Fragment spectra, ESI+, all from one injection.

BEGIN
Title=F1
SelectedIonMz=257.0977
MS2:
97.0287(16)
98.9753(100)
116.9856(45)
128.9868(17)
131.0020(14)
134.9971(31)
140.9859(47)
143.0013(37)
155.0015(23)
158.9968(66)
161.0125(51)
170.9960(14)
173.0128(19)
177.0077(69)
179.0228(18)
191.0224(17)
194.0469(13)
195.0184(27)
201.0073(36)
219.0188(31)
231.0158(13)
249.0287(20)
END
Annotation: Low-mass fragments fit 97.0287 C5H5O2+. No confident formula. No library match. Observed at 161 s.

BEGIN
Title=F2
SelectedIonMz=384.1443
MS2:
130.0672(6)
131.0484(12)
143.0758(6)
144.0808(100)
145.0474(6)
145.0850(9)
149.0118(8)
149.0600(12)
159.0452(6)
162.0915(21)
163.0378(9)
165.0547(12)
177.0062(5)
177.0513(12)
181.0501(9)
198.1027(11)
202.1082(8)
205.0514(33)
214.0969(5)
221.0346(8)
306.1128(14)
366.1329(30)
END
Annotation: Losses from the precursor: H2O to 366.1329. Low-mass fragments fit 144.0808 C10H10N+. No confident formula. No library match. Observed at 268 s.

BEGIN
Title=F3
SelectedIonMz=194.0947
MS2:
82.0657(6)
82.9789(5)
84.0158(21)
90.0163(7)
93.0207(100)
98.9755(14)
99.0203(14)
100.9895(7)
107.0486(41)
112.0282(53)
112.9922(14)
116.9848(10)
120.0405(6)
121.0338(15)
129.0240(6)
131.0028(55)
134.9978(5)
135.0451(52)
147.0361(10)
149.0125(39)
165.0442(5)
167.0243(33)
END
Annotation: Probably not a sample metabolite as such: calcium adduct ion, CaC5H18N2O3+. Confidence 0.59. Observed at 315 s.

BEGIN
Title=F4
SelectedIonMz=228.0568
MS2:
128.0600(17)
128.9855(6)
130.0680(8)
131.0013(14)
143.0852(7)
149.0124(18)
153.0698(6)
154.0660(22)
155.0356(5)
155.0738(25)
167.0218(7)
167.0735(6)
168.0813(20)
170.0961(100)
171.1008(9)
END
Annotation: Low-mass fragments fit 154.0660 C11H8N+. No confident formula. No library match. Observed at 340 s.

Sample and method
Organism: Malus domestica
Mass spectrometer: maXis
Preparation in this study: Methanol-water or ethanol-water extraction with internal standards (sulfa drugs); C18 reversed-phase UHPLC, Bruker maXis Impact QTOF, positive electrospray, LC-MS/MS.
Strain: Fuji
Material: apple cider
Method: maXis Impact HD, C18, positive
Extract: ethanol-water (9:1)
